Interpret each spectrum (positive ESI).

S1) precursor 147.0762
82.0650 : 177; 84.0446 : 1000 "C4H6NO+"; 84.0775 : 49; 85.0482 : 84;
100.0754 : 192; 130.0508 : 54 "C5H8NO3+"
Annotation: Likely Glutamine, NC(=O)CCC(N)C(=O)O (C5H10N2O3, [M+H]+). Estimated probability 0.88. tR 0.3 min.
Possible structures for C5H10N2O3 [M+H]+ (probability): Glutamine, NC(=O)CCC(N)C(=O)O, p=0.88; something else, p=0.12

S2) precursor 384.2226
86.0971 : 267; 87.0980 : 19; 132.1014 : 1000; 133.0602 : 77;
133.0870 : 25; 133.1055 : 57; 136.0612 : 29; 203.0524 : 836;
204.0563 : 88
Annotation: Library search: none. Candidate ion formulas, none certain: C20H34NO4S+ (score 0.09, explains 89%). By mass alone: 86.0971 C5H12N+. tR 0.4 min.

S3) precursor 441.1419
108.0446 : 273 "C6H6NO+"; 121.0519 : 76; 124.0865 : 403 "C6H10N3+ (piece *Nc1nc(C)cc(C)n1)"; 127.0407 : 62;
134.0618 : 110; 145.0524 : 157 "C9H7NO+•"; 156.0110 : 187 "C6H6NO2S+"; 186.0340 : 191;
204.0441 : 799; 205.0480 : 63; 238.1090 : 131; 252.0884 : 55;
254.1017 : 372; 270.0924 : 76; 279.0983 : 94 "C13H15N2O5+"; 318.0644 : 178 "C12H16NO7S+ (piece *S(=O)(=O)c1ccc(NC2OC(CO)C(O)C(O)C2O)cc1)";
321.1020 : 156; 441.1448 : 1000 "C18H25N4O7S+ (precursor)"
Annotation: Likely Cc1cc(C)nc(NS(=O)(=O)c2ccc(NC3OC(CO)C(O)C(O)C3O)cc2)n1 (C18H24N4O7S, [M+H]+). Class: Benzene and substituted derivatives. Estimated probability 0.75. tR 1.1 min.
Possible structures for C18H24N4O7S [M+H]+ (probability): Cc1cc(C)nc(NS(=O)(=O)c2ccc(NC3OC(CO)C(O)C(O)C3O)cc2)n1, p=0.75; something else, p=0.25

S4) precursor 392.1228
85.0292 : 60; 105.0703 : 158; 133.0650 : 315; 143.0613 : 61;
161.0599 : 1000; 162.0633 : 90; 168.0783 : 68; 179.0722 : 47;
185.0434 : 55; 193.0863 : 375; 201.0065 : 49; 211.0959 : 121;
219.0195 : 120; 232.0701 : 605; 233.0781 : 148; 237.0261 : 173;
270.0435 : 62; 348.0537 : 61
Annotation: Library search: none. Candidate ion formulas, none certain: C21H18N3O5+ (score 0.09, explains 91%). By mass alone: 105.0703 C8H9+, 85.0292 C4H5O2+. tR 2.7 min.

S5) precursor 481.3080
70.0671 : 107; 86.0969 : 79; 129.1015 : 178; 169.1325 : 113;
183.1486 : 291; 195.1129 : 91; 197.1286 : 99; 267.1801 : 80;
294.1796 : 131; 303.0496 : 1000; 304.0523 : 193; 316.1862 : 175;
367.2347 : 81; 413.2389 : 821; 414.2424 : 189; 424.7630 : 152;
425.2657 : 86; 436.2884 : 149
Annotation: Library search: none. Formula: undetermined. Mass differences fit CH3NO to 436.2884. By mass alone: 86.0969 C5H12N+. tR 3.8 min.

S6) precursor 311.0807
92.0498 : 138 "C6H6N+ (piece *c1ccc(N)cc1)"; 108.0446 : 302 "C6H6NO+"; 109.0467 : 23; 110.0601 : 36;
127.0506 : 40 "C5H7N2O2+"; 141.0524 : 40; 154.0607 : 95 "C6H8N3O2+ (piece *Nc1cc(OC)nc(OC)n1)"; 155.0692 : 73;
156.0110 : 399 "C6H6NO2S+ (piece *S(=O)(=O)c1ccc(N)cc1)"; 156.0765 : 1000 "C6H10N3O2+ (piece *Nc1cc(OC)nc(OC)n1)"; 157.0132 : 23; 157.0785 : 69;
158.0067 : 17; 173.0581 : 75; 218.0228 : 88 "C6H8N3O4S+ (piece *S(=O)(=O)Nc1cc(OC)nc(OC)n1)"; 230.0784 : 42;
245.1038 : 116 "C12H13N4O2+"; 311.0805 : 212 "C12H15N4O4S+ (precursor)"
Annotation: Likely Sulfadimethoxine, COc1cc(NS(=O)(=O)c2ccc(N)cc2)nc(OC)n1 (C12H14N4O4S, [M+H]+). Class: Benzene and substituted derivatives. Estimated probability 0.79. tR 4.4 min.
Possible structures for C12H14N4O4S [M+H]+ (probability): Sulfadimethoxine, COc1cc(NS(=O)(=O)c2ccc(N)cc2)nc(OC)n1, p=0.79; sulphamoprine, COc1cc(OC)nc(NS(=O)(=O)c2ccc(N)cc2)n1, p=0.09; Sulfadoxine, COc1ncnc(NS(=O)(=O)c2ccc(N)cc2)c1OC, p=0.05; something else, p=0.07

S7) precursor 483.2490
81.0694 : 78 "C6H9+"; 95.0869 : 139; 109.1010 : 53 "C8H13+"; 121.1011 : 86 "C9H13+";
135.1177 : 73 "C10H15+"; 145.0983 : 49; 148.9959 : 1000; 167.0055 : 135;
223.0307 : 57; 261.2213 : 50 "C18H29O+"; 313.2781 : 72; 335.2576 : 827;
336.2579 : 211; 337.2609 : 48; 375.2487 : 61 "C21H36NaO4+"; 483.2476 : 392 "C23H41NaO7P+ (precursor)"
Annotation: Ion C23H41NaO7P+, likely [M+Na]+ of C23H41O7P; structure open. Class: Glycerophospholipids. Estimated probability 0.99. tR 7.1 min.
Possible structures for C23H41O7P [M+Na]+ (probability): CCC=CCC=CCC=CCCCCCCCC(=O)OCC(O)COP(=O)(O)OCC, p=0.43; CCC=CCC=CCC=CCCCCCCCC(=O)OC(CO)COP(=O)(O)OCC (in silico), p=0.03; something else, p=0.54

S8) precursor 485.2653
69.0724 : 39; 81.0698 : 33; 95.0861 : 107 "C7H11+"; 109.1001 : 81 "C8H13+";
133.1024 : 32; 135.1149 : 37; 148.9977 : 1000 "C2H7NaO4P+"; 167.0063 : 62;
200.9833 : 73; 218.9946 : 67; 223.0347 : 62 "C5H13NaO6P+"; 263.2417 : 55;
337.2724 : 735; 338.2785 : 242; 339.2877 : 60; 359.2565 : 68 "C21H36NaO3+";
473.2066 : 36; 485.2650 : 419 "C23H43NaO7P+ (precursor)"
Annotation: Tentatively CCCCCC=CCC=CCCCCCCCC(=O)OCC(O)COP(=O)(O)OCC or a related isomer (C23H43O7P, [M+Na]+). Estimated probability 0.52. tR 7.5 min.
Possible structures for C23H43O7P [M+Na]+ (probability): CCCCCC=CCC=CCCCCCCCC(=O)OCC(O)COP(=O)(O)OCC, p=0.35; CCCCCC=CCC=CCCCCCCCC(=O)OCC(O)COP(=O)(OC)OC (in silico), p=0.07; something else, p=0.58

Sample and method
Source given for the study: food metagenome
Instrument: maXis
Preparation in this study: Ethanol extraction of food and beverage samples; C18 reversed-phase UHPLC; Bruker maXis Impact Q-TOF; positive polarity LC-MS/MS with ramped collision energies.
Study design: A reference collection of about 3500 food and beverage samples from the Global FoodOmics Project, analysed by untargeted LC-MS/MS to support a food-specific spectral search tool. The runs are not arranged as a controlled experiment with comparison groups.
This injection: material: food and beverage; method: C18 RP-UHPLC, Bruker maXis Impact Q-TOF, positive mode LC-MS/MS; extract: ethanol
Project: Global Foodomics dataset 3500
